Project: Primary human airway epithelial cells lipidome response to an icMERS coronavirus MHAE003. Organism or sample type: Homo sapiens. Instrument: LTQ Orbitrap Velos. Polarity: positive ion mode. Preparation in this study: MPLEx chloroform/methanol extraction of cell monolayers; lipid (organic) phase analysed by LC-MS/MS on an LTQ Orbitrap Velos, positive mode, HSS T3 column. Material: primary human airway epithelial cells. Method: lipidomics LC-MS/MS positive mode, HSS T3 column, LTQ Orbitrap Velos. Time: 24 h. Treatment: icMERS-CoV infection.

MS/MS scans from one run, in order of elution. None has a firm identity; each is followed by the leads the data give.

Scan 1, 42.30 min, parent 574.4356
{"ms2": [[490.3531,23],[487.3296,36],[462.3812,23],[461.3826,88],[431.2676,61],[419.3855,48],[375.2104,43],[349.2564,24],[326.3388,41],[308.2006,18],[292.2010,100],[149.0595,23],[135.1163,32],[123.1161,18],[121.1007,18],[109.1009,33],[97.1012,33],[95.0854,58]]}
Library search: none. Formula: undetermined. Small ions: 135.1163 C10H15+, 123.1161 C9H15+, 121.1007 C9H13+, 109.1009 C8H13+, 97.1012 C7H13+, 95.0854 C7H11+.

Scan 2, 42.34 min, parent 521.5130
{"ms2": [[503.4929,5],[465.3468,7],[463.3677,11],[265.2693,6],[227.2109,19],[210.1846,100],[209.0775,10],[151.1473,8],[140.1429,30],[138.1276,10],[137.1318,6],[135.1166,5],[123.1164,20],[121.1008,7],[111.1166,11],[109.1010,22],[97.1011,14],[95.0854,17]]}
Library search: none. Ranked ion formulas (unconfirmed): C32H65N4O+ 0.13. Small ions: 151.1473 C11H19+, 140.1429 C9H18N+, 138.1276 C9H16N+, 137.1318 C10H17+, 135.1166 C10H15+, 123.1164 C9H15+, 121.1008 C9H13+, 111.1166 C8H15+, 109.1010 C8H13+, 97.1011 C7H13+, 95.0854 C7H11+.

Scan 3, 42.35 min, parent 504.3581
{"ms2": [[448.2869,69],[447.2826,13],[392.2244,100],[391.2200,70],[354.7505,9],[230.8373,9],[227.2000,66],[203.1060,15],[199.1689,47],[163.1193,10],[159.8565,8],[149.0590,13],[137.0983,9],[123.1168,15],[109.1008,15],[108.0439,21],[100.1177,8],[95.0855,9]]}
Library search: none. Formula: undetermined. Small ions: 123.1168 C9H15+, 109.1008 C8H13+, 95.0855 C7H11+.

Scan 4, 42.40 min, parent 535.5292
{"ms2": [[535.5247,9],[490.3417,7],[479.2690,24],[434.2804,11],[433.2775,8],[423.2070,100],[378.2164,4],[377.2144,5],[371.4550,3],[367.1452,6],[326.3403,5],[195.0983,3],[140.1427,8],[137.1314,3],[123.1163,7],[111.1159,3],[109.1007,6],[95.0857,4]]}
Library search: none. Formula: undetermined. Small ions: 140.1427 C9H18N+, 123.1163 C9H15+, 109.1007 C8H13+.

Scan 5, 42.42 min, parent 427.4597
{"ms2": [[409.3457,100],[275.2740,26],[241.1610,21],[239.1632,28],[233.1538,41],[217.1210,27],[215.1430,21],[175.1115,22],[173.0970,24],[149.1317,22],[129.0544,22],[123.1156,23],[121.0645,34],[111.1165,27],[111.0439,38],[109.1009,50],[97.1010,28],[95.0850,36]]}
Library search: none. Formula: undetermined. Small ions: 149.1317 C11H17+, 111.1165 C8H15+, 109.1009 C8H13+, 97.1010 C7H13+, 95.0850 C7H11+.

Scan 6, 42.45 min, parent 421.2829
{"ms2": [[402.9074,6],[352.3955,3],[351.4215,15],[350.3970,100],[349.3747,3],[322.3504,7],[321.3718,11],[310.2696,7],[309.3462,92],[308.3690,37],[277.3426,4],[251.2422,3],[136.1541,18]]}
Tentative composition C27H37N2O2+. This scan alone may not settle the call.

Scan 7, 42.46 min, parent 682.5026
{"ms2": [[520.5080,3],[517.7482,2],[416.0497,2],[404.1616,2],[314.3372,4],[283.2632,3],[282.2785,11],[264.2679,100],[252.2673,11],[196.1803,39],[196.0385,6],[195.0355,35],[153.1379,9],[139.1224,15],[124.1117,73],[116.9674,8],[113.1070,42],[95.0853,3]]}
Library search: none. Formula: undetermined. Small ions: 153.1379 C9H17N2+, 139.1224 C8H15N2+, 124.1117 C8H14N+, 113.1070 C6H13N2+.

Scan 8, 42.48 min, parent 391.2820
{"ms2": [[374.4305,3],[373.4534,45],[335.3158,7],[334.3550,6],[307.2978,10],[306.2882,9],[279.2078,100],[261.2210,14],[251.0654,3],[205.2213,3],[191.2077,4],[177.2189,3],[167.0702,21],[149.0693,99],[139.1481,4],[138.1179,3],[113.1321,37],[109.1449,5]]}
Tentative composition C24H39O4+. This scan alone may not settle the call. Some main peaks are unassigned, so the spectrum may be mixed.

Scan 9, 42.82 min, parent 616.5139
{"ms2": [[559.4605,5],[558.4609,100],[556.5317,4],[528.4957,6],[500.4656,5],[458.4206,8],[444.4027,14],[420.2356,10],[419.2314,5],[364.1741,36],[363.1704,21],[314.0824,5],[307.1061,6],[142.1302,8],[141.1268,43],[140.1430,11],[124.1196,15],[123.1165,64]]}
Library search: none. Formula: undetermined. Small ions: 140.1430 C9H18N+, 123.1165 C9H15+.

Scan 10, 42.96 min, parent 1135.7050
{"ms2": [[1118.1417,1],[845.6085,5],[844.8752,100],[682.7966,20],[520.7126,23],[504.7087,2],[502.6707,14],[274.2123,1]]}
Tentative composition C57H103N2O20+. This scan alone may not settle the call. Some main peaks are unassigned, so the spectrum may be mixed.

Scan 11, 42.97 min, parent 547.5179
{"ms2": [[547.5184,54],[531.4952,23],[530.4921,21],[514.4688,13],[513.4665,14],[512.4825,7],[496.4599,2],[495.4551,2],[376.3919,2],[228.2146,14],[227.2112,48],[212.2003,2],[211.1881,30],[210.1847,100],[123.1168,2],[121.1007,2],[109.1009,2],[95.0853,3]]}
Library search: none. Ranked ion formulas (unconfirmed): C35H67N2O2+ 0.72. Under C35H67N2O2+: fragment formulas: 530.4921 C35H64NO2+, 512.4825 C35H62NO+, 227.2112 C13H27N2O+, 210.1847 C13H24NO+. Losses from the precursor: NH3 to 530.4921.

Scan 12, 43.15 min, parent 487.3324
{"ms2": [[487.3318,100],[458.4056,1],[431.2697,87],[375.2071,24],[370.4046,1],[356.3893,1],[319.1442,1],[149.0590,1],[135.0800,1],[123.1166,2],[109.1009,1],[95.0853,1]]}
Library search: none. Ranked ion formulas (unconfirmed): C30H48O3P+ 0.14. Losses from the precursor: C4H8 to 431.2697.

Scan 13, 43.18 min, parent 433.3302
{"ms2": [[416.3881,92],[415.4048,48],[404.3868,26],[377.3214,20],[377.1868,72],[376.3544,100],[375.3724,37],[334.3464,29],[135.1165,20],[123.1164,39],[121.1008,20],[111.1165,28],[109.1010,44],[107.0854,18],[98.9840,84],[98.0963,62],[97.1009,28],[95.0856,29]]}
Tentative composition C27H45O4+. This scan alone may not settle the call.

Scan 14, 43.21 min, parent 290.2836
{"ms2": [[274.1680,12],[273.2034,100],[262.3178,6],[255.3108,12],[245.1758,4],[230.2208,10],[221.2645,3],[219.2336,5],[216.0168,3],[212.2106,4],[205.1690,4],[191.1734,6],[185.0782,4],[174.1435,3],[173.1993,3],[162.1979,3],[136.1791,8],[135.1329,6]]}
Tentative composition C20H36N+. Some main peaks are unassigned, so the spectrum may be mixed.

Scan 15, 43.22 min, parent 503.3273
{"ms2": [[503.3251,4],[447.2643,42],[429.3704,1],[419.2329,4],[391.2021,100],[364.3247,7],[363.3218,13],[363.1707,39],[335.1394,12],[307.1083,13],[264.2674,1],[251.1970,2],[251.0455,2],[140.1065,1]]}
[M+H]+ of C30H47O4P; best candidate, uncertain: bis(2,4-ditert-butylphenyl) ethyl phosphate, CCOP(=O)(Oc1ccc(C(C)(C)C)cc1C(C)(C)C)Oc1ccc(C(C)(C)C)cc1C(C)(C)C. Confidence 0.64.
Peaks:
- 307.1083 C16H20O4P+
- 335.1394 C18H24O4P+
- 363.1707 C20H28O4P+
- 391.2021 C22H32O4P+
- 447.2643 C26H40O4P+ loss of C4H8
- 503.3251 precursor
Possible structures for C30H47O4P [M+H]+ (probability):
- bis(2,4-ditert-butylphenyl) ethyl phosphate, CCOP(=O)(Oc1ccc(C(C)(C)C)cc1C(C)(C)C)Oc1ccc(C(C)(C)C)cc1C(C)(C)C (64%)
- none of these (36%)

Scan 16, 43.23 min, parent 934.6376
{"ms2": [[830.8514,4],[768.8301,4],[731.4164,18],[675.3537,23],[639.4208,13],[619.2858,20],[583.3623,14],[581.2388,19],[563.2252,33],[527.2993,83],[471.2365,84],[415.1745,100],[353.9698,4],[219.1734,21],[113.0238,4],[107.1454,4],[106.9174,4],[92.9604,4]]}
[M+NH4]+ of C56H84O10; best candidate, uncertain: CC(C)(C)c1cc(CCC(=O)OCC(CO)(COC(=O)CCc2cc(C(C)(C)C)c(O)c(C(C)(C)C)c2)COC(=O)CCc2cc(C(C)(C)C)c(O)c(C(C)(C)C)c2)cc(C(C)(C)C)c1O. Confidence 0.69.
Peaks:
- 219.1734 C15H23O+
- 415.1745 C23H27O7+
- 471.2365 C27H35O7+
- 527.2993 C31H43O7+
- 581.2388 C32H37O10+
- 583.3623 C35H51O7+
- 639.4208 C39H59O7+
Possible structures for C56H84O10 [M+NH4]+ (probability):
- CC(C)(C)c1cc(CCC(=O)OCC(CO)(COC(=O)CCc2cc(C(C)(C)C)c(O)c(C(C)(C)C)c2)COC(=O)CCc2cc(C(C)(C)C)c(O)c(C(C)(C)C)c2)cc(C(C)(C)C)c1O (69%)
- none of these (31%)

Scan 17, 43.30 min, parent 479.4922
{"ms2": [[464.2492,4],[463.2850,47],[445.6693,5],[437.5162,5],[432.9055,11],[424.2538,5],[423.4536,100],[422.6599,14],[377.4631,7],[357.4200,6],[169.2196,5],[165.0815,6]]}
Ion C31H63N2O+, likely [M+H]+ of C31H62N2O; structure open. This scan alone may not settle the call. Confidence 0.91.
Peaks:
- 423.4536 C29H59O+ loss of C2H4N2
Possible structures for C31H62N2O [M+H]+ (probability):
- CCCCCCCCCCCCCCCCCCCCCC(=O)NC1CC(C)(C)NC(C)(C)C1 (in silico) (20%)
- none of these (80%)

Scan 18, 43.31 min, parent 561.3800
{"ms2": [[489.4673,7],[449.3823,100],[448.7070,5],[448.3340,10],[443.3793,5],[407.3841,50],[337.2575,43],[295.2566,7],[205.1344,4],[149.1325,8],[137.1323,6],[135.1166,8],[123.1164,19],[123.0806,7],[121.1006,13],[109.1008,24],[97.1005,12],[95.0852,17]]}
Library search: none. Formula: undetermined. Small ions: 149.1325 C11H17+, 137.1323 C10H17+, 135.1166 C10H15+, 123.1164 C9H15+, 121.1006 C9H13+, 109.1008 C8H13+, 97.1005 C7H13+, 95.0852 C7H11+.

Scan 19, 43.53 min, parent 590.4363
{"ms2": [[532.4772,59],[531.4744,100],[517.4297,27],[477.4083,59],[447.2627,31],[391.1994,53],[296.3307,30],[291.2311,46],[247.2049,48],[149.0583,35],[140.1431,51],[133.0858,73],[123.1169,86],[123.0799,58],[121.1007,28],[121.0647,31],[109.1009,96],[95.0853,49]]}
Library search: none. Formula: undetermined. Small ions: 140.1431 C9H18N+, 123.1169 C9H15+, 121.1007 C9H13+, 109.1009 C8H13+, 95.0853 C7H11+.

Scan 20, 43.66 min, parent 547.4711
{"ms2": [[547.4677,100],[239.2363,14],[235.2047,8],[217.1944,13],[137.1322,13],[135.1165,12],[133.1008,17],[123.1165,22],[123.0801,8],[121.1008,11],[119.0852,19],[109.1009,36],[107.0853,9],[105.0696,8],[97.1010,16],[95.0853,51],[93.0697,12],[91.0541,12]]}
Tentative composition C35H63O4+.
Peaks:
- 91.0541 C7H7+
- 93.0697 C7H9+
- 95.0853 C7H11+
- 97.1010 C7H13+
- 105.0696 C8H9+
- 107.0853 C8H11+
- 109.1009 C8H13+
- 119.0852 C9H11+
- 121.1008 C9H13+
- 123.0801 C8H11O+
- 123.1165 C9H15+
- 133.1008 C10H13+
- 135.1165 C10H15+
- 137.1322 C10H17+
- 217.1944 C16H25+
- 235.2047 C16H27O+
- 239.2363 C16H31O+
- 547.4677 precursor

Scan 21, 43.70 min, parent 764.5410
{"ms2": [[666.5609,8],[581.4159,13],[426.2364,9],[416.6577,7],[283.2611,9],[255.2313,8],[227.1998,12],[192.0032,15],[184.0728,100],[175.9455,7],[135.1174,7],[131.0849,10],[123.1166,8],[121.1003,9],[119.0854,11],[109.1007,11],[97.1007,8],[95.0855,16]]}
Ion C40H79NO10P+, likely [M+H]+ of C40H78NO10P; structure open. Confidence 0.77.
Peaks:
- 95.0855 C7H11+
- 97.1007 C7H13+
- 109.1007 C8H13+
- 119.0854 C9H11+
- 121.1003 C9H13+
- 123.1166 C9H15+
- 131.0849 C10H11+
- 135.1174 C10H15+
- 184.0728 C5H15NO4P+
- 227.1998 C14H27O2+
- 255.2313 C16H31O2+
- 283.2611 C18H35O2+
- 581.4159 C30H62O8P+
- 666.5609 C40H76NO6+ loss of H3PO4

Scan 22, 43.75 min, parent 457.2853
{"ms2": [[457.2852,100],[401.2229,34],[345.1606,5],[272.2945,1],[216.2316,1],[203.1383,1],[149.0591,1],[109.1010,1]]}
Tentative composition C28H42O3P+. This scan alone may not settle the call. Confidence 0.68.
Peaks:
- 345.1606 C20H26O3P+
- 401.2229 C24H34O3P+ loss of C4H8
- 457.2852 precursor
Possible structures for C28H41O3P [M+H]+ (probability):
- CC(C)(C)c1cc(C(C)(C)C)c2op(O)oc3c(C(C)(C)C)cc(C(C)(C)C)cc3c2c1 (17%)
- none of these (83%)

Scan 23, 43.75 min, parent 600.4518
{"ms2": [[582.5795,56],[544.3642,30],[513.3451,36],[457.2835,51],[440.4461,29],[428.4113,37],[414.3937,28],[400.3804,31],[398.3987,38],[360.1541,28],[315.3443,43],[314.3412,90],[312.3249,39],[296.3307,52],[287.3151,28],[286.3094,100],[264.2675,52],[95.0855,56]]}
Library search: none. Formula: undetermined. Small ions: 95.0855 C7H11+.

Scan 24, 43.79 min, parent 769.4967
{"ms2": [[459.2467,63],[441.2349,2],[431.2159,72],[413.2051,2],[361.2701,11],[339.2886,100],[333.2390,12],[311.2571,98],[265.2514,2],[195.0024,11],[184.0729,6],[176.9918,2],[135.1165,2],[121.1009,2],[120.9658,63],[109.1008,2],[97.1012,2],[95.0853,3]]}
Tentative composition C40H75NaO10P+. Class: Glycerophospholipids. Confidence 0.69.
Peaks:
- 195.0024 C3H9NaO6P+
- 333.2390 C19H34NaO3+
- 361.2701 C21H38NaO3+

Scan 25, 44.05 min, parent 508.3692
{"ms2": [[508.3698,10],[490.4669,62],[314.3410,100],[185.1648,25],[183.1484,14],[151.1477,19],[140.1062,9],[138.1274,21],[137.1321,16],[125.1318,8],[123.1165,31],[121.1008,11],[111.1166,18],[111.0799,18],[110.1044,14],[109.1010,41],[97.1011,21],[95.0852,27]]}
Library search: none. Formula: undetermined. Small ions: 151.1477 C11H19+, 138.1274 C9H16N+, 137.1321 C10H17+, 125.1318 C9H17+, 123.1165 C9H15+, 121.1008 C9H13+, 111.1166 C8H15+, 109.1010 C8H13+, 97.1011 C7H13+, 95.0852 C7H11+.
